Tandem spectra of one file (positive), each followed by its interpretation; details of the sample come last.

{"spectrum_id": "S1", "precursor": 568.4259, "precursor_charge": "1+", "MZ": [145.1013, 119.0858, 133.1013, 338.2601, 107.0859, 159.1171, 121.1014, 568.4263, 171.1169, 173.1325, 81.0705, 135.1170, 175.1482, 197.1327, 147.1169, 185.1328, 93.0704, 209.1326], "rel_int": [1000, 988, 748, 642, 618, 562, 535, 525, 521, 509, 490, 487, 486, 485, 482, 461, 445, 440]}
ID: By mass alone: 173.1325 C13H17+, 171.1169 C13H15+, 159.1171 C12H15+, 147.1169 C11H15+, 145.1013 C11H13+, 135.1170 C10H15+, 133.1013 C10H13+, 121.1014 C9H13+, 119.0858 C9H11+, 107.0859 C8H11+, 93.0704 C7H9+, 81.0705 C6H9+. Tentative formulas, best first: C38H54N3O+ (score 0.11, explains 100%). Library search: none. It comes off at 7.9 min.

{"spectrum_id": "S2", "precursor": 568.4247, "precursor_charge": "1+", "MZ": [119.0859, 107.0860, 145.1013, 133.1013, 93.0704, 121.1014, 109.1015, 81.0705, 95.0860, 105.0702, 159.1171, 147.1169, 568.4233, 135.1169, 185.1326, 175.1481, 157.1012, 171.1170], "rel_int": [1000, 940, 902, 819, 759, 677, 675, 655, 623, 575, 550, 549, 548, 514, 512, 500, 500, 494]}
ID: By mass alone: 171.1170 C13H15+, 159.1171 C12H15+, 157.1012 C12H13+, 147.1169 C11H15+, 145.1013 C11H13+, 135.1169 C10H15+, 133.1013 C10H13+, 121.1014 C9H13+, 119.0859 C9H11+, 109.1015 C8H13+, 107.0860 C8H11+, 105.0702 C8H9+, 95.0860 C7H11+, 93.0704 C7H9+, 81.0705 C6H9+. Formula: undetermined. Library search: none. It comes off at 8.0 min.

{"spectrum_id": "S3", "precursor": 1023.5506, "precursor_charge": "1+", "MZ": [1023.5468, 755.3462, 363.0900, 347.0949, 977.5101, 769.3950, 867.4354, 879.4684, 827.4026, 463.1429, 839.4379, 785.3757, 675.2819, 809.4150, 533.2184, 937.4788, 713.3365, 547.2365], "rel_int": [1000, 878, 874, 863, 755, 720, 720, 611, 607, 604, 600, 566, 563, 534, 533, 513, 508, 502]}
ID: Precursor loses C2H6O to 977.5101. Formula: undetermined. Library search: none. It comes off at 8.0 min.

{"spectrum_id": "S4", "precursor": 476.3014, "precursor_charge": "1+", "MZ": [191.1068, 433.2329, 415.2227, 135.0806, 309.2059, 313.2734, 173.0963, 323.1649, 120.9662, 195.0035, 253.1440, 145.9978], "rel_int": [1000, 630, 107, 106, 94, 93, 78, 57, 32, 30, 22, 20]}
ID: Likely CCCCOCCOCC(O)COc1ccc(C(C)(C)c2ccc(OCC3CO3)cc2)cc1 (C27H38O6, [M+NH4]+). (p = 0.73). It comes off at 8.1 min.
Assigned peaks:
135.0806: C9H11O+
173.0963: C12H13O+
191.1068: C12H15O2+
309.2059: C18H29O4+ (loss of C9H13NO2)
Structure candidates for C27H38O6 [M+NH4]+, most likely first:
CCCCOCCOCC(O)COc1ccc(C(C)(C)c2ccc(OCC3CO3)cc2)cc1 (0.73)
other (0.27)

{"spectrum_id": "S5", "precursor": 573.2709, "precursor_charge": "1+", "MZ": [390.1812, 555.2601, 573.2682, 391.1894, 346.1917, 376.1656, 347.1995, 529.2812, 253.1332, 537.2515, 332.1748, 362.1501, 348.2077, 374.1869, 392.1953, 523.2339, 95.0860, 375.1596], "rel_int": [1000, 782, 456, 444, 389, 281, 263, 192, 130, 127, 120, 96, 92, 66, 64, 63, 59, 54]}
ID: Likely formula C32H36N4O6 ([M+H]+, ion C32H37N4O6+). (p = 0.77). It comes off at 8.0 min.
Assigned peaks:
95.0860: C7H11+
332.1748: C18H24N2O4+•
346.1917: C22H24N3O+
347.1995: C22H25N3O+•
348.2077: C22H26N3O+
362.1501: C21H20N3O3+
374.1869: C23H24N3O2+ (loss of C9H13NO4)
375.1596: C24H23O4+ (loss of C8H14N4O2)
376.1656: C22H22N3O3+ (loss of C10H15NO3)
390.1812: C23H24N3O3+ (loss of C9H13NO3)
391.1894: C23H25N3O3+•
523.2339: C31H31N4O4+ (loss of CH6O2)
529.2812: C31H37N4O4+ (loss of CO2)
537.2515: C32H33N4O4+ (loss of 2 H2O)
555.2601: C32H35N4O5+ (loss of H2O)
573.2682: precursor

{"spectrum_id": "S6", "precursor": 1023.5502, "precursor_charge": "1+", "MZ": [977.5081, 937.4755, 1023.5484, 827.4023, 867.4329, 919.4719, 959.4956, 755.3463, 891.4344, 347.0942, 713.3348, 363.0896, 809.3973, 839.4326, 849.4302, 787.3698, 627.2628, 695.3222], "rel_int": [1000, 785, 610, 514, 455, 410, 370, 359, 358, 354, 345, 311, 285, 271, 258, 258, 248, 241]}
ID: Precursor loses C2H6O to 977.5081. Formula: undetermined. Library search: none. It comes off at 8.0 min.

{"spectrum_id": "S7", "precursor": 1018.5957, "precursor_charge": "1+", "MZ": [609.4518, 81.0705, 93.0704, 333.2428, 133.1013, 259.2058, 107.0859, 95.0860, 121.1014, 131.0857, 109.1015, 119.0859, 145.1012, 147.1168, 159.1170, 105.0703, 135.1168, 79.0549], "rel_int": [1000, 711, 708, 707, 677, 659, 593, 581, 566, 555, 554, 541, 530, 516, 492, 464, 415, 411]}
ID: By mass alone: 159.1170 C12H15+, 147.1168 C11H15+, 145.1012 C11H13+, 135.1168 C10H15+, 133.1013 C10H13+, 131.0857 C10H11+, 121.1014 C9H13+, 119.0859 C9H11+, 109.1015 C8H13+, 107.0859 C8H11+, 105.0703 C8H9+, 95.0860 C7H11+, 93.0704 C7H9+, 81.0705 C6H9+, 79.0549 C6H7+. Formula: undetermined. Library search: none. It comes off at 8.0 min.

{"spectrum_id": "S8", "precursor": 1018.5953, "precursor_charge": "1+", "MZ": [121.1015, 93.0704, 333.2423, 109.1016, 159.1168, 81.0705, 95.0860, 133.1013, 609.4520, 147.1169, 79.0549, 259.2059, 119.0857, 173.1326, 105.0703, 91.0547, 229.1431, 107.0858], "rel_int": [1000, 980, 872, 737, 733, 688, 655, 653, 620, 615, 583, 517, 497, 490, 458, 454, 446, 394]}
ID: By mass alone: 173.1326 C13H17+, 159.1168 C12H15+, 147.1169 C11H15+, 133.1013 C10H13+, 121.1015 C9H13+, 119.0857 C9H11+, 109.1016 C8H13+, 107.0858 C8H11+, 105.0703 C8H9+, 95.0860 C7H11+, 93.0704 C7H9+, 91.0547 C7H7+, 81.0705 C6H9+, 79.0549 C6H7+. Formula: undetermined. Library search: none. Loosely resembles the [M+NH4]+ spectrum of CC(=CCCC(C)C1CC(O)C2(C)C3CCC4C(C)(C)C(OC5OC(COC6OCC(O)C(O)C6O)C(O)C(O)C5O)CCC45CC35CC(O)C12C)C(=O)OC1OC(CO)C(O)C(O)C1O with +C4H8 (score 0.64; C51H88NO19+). It comes off at 8.0 min.

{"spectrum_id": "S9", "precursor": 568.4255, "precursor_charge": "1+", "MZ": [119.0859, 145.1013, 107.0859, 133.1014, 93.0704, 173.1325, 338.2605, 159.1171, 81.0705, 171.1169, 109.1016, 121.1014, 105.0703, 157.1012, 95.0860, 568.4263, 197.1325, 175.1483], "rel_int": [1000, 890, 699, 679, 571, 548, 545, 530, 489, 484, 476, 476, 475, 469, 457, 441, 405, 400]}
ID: By mass alone: 173.1325 C13H17+, 171.1169 C13H15+, 159.1171 C12H15+, 157.1012 C12H13+, 145.1013 C11H13+, 133.1014 C10H13+, 121.1014 C9H13+, 119.0859 C9H11+, 109.1016 C8H13+, 107.0859 C8H11+, 105.0703 C8H9+, 95.0860 C7H11+, 93.0704 C7H9+, 81.0705 C6H9+. Formula: undetermined. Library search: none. It comes off at 7.9 min.

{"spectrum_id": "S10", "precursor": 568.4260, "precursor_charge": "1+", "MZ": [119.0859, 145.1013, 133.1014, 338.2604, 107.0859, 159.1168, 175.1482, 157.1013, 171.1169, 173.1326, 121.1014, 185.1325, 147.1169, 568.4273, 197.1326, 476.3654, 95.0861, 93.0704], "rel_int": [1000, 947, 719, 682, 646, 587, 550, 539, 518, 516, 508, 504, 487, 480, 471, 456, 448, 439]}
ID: By mass alone: 173.1326 C13H17+, 171.1169 C13H15+, 159.1168 C12H15+, 157.1013 C12H13+, 147.1169 C11H15+, 145.1013 C11H13+, 133.1014 C10H13+, 121.1014 C9H13+, 119.0859 C9H11+, 107.0859 C8H11+, 95.0861 C7H11+, 93.0704 C7H9+. Tentative formulas, best first: C38H54N3O+ (score 0.25, explains 100%). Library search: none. It comes off at 7.9 min.

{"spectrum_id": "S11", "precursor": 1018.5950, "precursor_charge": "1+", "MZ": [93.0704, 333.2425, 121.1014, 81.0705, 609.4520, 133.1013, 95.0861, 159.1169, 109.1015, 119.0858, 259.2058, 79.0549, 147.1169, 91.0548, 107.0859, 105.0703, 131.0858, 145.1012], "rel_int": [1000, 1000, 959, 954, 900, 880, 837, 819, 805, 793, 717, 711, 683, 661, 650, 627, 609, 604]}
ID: By mass alone: 159.1169 C12H15+, 147.1169 C11H15+, 145.1012 C11H13+, 133.1013 C10H13+, 131.0858 C10H11+, 121.1014 C9H13+, 119.0858 C9H11+, 109.1015 C8H13+, 107.0859 C8H11+, 105.0703 C8H9+, 95.0861 C7H11+, 93.0704 C7H9+, 91.0548 C7H7+, 81.0705 C6H9+, 79.0549 C6H7+. Formula: undetermined. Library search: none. It comes off at 8.0 min.

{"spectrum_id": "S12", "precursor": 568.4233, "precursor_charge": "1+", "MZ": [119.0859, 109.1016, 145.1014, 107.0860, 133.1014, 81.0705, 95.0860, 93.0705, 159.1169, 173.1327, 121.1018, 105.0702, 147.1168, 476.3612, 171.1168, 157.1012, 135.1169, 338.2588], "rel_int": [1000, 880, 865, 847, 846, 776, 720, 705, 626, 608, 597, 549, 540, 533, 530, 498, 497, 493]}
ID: By mass alone: 173.1327 C13H17+, 171.1168 C13H15+, 159.1169 C12H15+, 157.1012 C12H13+, 147.1168 C11H15+, 145.1014 C11H13+, 135.1169 C10H15+, 133.1014 C10H13+, 121.1018 C9H13+, 119.0859 C9H11+, 109.1016 C8H13+, 107.0860 C8H11+, 105.0702 C8H9+, 95.0860 C7H11+, 93.0705 C7H9+, 81.0705 C6H9+. Tentative formulas, best first: C32H58NO7+ (score 0.15, explains 96%). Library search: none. It comes off at 8.0 min.

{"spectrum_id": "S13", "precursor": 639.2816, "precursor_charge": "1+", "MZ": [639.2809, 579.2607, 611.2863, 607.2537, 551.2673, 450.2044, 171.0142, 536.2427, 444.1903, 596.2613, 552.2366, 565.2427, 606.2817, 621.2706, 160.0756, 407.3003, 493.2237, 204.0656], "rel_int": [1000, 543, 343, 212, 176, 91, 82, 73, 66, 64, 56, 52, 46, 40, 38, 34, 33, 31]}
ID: Likely formula C36H38N4O7 ([M+H]+, ion C36H39N4O7+). (p = 0.74). It comes off at 8.0 min.
Assigned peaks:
160.0756: C10H10NO+
204.0656: C11H10NO3+
450.2044: C25H28N3O5+ (loss of C11H11NO2)
551.2673: C33H35N4O4+ (loss of C3H4O3)
552.2366: C32H32N4O5+•
579.2607: C34H35N4O5+ (loss of C2H4O2)
611.2863: C35H39N4O6+ (loss of CO)
621.2706: C36H37N4O6+ (loss of H2O)
639.2809: precursor
Structure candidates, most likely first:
C=CC1=C(C)C(C=C2N=C(C3=c4[nH]c(=Cc5[nH]c(C=O)c(C)c5CC)c(C)c4C(=O)C3C(=O)OC)C(CCC(=O)OC)C2C)=NC1=O as [M+H]+ (0.27)
C=CC1=C(C)C(=Cc2[nH]c(C3c4[nH]c(Cc5[nH]c(C=O)c(C)c5CCO)c(C)c4C(=O)C3C(=O)OC)c(CCC(=O)OC)c2C)NC1=O as [M+H-H2O]+ (0.04)
other (0.69)

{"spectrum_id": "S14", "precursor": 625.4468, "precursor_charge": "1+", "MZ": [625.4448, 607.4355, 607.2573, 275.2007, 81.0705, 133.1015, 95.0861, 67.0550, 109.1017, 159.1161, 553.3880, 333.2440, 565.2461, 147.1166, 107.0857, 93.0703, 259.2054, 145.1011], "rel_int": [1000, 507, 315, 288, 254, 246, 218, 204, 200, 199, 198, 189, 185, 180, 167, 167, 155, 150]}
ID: Best ion formula, uncertain: C39H61O6+. (p = 0.81). It comes off at 8.0 min.
Assigned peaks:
67.0550: C5H7+
81.0705: C6H9+
93.0703: C7H9+
95.0861: C7H11+
107.0857: C8H11+
109.1017: C8H13+
133.1015: C10H13+
145.1011: C11H13+
147.1166: C11H15+
275.2007: C18H27O2+
333.2440: C21H33O3+
607.4355: C39H59O5+ (loss of H2O)
625.4448: precursor

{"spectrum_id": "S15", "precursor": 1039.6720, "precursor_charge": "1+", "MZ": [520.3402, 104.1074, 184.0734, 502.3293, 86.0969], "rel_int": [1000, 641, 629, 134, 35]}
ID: Best ion formula, uncertain: C52H101N2O14P2+. Likely class: Glycerophospholipids. (p = 0.84). It comes off at 7.9 min.
Assigned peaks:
104.1074: C5H14NO+
184.0734: C5H15NO4P+
502.3293: C26H49NO6P+

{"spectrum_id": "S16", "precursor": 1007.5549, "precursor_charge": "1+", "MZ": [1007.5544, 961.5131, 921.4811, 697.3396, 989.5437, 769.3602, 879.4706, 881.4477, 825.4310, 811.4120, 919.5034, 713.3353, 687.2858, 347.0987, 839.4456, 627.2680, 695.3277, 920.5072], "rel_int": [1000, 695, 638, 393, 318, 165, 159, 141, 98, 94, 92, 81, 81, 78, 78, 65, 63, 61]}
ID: Precursor loses H2O to 989.5437, C2H6O to 961.5131. Formula: undetermined. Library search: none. It comes off at 8.0 min.

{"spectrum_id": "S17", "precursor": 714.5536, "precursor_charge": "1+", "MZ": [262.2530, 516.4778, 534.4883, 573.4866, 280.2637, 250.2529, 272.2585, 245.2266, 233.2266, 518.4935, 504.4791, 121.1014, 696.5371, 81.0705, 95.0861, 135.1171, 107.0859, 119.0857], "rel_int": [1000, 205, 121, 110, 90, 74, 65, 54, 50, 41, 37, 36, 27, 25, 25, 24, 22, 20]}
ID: Tentatively the lipid HexCer 34:2;O3 (C40H75NO9, [M+H]+). (p = 0.63). It comes off at 8.1 min.
Assigned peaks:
233.2266: C17H29+
245.2266: C18H29+
250.2529: C17H32N+
262.2530: C18H32N+
272.2585: C16H34NO2+
280.2637: C18H34NO+
516.4778: C34H62NO2+ (loss of C6H14O7)
518.4935: C34H64NO2+ (loss of C6H12O7)
534.4883: C34H64NO3+ (loss of C6H12O6)

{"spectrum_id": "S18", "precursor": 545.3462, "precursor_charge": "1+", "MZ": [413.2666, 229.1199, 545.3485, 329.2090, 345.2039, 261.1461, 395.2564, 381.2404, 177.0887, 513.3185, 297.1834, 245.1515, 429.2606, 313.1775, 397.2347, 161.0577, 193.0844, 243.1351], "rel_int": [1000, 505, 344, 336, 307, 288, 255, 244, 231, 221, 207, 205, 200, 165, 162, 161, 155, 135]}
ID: Best ion formula, uncertain: C30H50NaO7+. This scan alone may not settle the call. (p = 0.72). It comes off at 8.0 min.
Assigned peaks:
161.0577: C8H10NaO2+
177.0887: C9H14NaO2+
193.0844: C9H14NaO3+
229.1199: C13H18NaO2+
245.1515: C14H22NaO2+
261.1461: C14H22NaO3+
297.1834: C18H26NaO2+
313.1775: C18H26NaO3+
329.2090: C19H30NaO3+
345.2039: C19H30NaO4+
381.2404: C23H34NaO3+ (loss of C7H16O4)
395.2564: C24H36NaO3+ (loss of C6H14O4)
397.2347: C23H34NaO4+ (loss of C7H16O3)
413.2666: C24H38NaO4+ (loss of C6H12O3)
513.3185: C29H46NaO6+ (loss of CH4O)
545.3485: precursor

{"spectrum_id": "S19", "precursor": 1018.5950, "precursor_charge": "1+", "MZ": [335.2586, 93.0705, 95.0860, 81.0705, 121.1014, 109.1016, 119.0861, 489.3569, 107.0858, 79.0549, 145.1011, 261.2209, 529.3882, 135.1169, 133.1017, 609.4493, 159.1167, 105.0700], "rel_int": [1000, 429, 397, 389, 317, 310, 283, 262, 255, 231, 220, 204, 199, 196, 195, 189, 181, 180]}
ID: Best ion formula, uncertain: C51H88NO19+. (p = 0.63). It comes off at 8.1 min.
Assigned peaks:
79.0549: C6H7+
81.0705: C6H9+
93.0705: C7H9+
95.0860: C7H11+
105.0700: C8H9+
107.0858: C8H11+
109.1016: C8H13+
119.0861: C9H11+
121.1014: C9H13+
133.1017: C10H13+
135.1169: C10H15+
145.1011: C11H13+
159.1167: C12H15+
335.2586: C21H35O3+

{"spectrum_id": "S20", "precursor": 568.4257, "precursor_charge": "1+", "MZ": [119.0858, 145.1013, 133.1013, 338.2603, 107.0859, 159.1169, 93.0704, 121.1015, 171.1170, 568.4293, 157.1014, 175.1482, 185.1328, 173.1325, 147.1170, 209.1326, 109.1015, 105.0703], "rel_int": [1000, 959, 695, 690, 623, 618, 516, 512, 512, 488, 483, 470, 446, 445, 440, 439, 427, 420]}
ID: By mass alone: 173.1325 C13H17+, 171.1170 C13H15+, 159.1169 C12H15+, 157.1014 C12H13+, 147.1170 C11H15+, 145.1013 C11H13+, 133.1013 C10H13+, 121.1015 C9H13+, 119.0858 C9H11+, 109.1015 C8H13+, 107.0859 C8H11+, 105.0703 C8H9+, 93.0704 C7H9+. Formula: undetermined. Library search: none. It comes off at 7.9 min.

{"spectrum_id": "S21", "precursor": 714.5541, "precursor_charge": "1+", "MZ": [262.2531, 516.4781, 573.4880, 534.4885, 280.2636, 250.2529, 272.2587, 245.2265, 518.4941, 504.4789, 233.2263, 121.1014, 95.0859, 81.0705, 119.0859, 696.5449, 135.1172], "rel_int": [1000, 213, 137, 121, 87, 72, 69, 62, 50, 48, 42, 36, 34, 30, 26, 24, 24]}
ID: Tentatively the lipid HexCer 34:2;O3 (C40H75NO9, [M+H]+). (p = 0.63). It comes off at 8.1 min.
Assigned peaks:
233.2263: C17H29+
245.2265: C18H29+
250.2529: C17H32N+
262.2531: C18H32N+
272.2587: C16H34NO2+
280.2636: C18H34NO+
504.4789: C33H62NO2+
516.4781: C34H62NO2+ (loss of C6H14O7)
518.4941: C34H64NO2+ (loss of C6H12O7)
534.4885: C34H64NO3+ (loss of C6H12O6)
573.4880: C37H65O4+ (loss of C3H11NO5)

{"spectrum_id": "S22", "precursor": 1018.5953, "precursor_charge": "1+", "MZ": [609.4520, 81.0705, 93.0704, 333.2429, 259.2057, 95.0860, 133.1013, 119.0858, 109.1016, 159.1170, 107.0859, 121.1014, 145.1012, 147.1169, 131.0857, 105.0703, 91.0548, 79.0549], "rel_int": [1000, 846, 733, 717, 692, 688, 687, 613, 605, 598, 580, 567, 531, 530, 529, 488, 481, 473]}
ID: By mass alone: 159.1170 C12H15+, 147.1169 C11H15+, 145.1012 C11H13+, 133.1013 C10H13+, 131.0857 C10H11+, 121.1014 C9H13+, 119.0858 C9H11+, 109.1016 C8H13+, 107.0859 C8H11+, 105.0703 C8H9+, 95.0860 C7H11+, 93.0704 C7H9+, 91.0548 C7H7+, 81.0705 C6H9+, 79.0549 C6H7+. Formula: undetermined. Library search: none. It comes off at 8.0 min.

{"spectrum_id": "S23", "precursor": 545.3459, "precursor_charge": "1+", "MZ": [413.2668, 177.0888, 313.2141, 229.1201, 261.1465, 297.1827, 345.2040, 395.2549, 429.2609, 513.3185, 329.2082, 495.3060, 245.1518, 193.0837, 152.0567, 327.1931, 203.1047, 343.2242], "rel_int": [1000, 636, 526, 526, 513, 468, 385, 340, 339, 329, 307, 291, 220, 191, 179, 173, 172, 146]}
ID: Likely formula C30H50O7 ([M+Na]+, ion C30H50NaO7+). This scan alone may not settle the call. (p = 0.71). It comes off at 7.9 min.
Assigned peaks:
177.0888: C9H14NaO2+
193.0837: C9H14NaO3+
203.1047: C11H16NaO2+
229.1201: C13H18NaO2+
245.1518: C14H22NaO2+
261.1465: C14H22NaO3+
297.1827: C18H26NaO2+
313.2141: C19H30NaO2+
327.1931: C19H28NaO3+
343.2242: C20H32NaO3+
345.2040: C19H30NaO4+
413.2668: C24H38NaO4+ (loss of C6H12O3)
429.2609: C24H38NaO5+ (loss of C6H12O2)
513.3185: C29H46NaO6+ (loss of CH4O)

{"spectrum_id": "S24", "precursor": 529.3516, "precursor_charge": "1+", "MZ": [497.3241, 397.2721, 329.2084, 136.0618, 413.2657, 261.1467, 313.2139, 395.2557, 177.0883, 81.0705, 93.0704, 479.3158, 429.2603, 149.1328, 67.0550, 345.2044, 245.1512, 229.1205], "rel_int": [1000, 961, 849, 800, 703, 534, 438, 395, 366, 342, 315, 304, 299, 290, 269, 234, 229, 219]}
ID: By mass alone: 149.1328 C11H17+, 136.0618 C5H6N5+, 93.0704 C7H9+, 81.0705 C6H9+, 67.0550 C5H7+. Formula: undetermined. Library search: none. It comes off at 8.0 min.

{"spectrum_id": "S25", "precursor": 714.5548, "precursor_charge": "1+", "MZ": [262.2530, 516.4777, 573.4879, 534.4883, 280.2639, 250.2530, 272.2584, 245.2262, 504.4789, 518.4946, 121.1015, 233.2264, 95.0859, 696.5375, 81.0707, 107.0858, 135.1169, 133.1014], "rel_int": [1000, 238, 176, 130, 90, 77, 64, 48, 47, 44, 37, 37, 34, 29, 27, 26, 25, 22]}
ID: Tentatively the lipid HexCer 34:2;O3 (C40H75NO9, [M+H]+). (p = 0.63). It comes off at 8.1 min.
Assigned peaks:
245.2262: C18H29+
250.2530: C17H32N+
262.2530: C18H32N+
272.2584: C16H34NO2+
280.2639: C18H34NO+
504.4789: C33H62NO2+
516.4777: C34H62NO2+ (loss of C6H14O7)
518.4946: C34H64NO2+ (loss of C6H12O7)
534.4883: C34H64NO3+ (loss of C6H12O6)
573.4879: C37H65O4+ (loss of C3H11NO5)

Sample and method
Species: Eryngium yuccifolium
MS platform: Orbitrap Fusion
Study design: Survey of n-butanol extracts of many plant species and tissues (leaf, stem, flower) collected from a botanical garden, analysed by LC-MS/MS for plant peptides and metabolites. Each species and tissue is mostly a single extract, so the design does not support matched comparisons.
Material: leaf
Setting: botanical garden, adult live plants
Dataset: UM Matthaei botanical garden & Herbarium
Tags: Plant peptides
Repository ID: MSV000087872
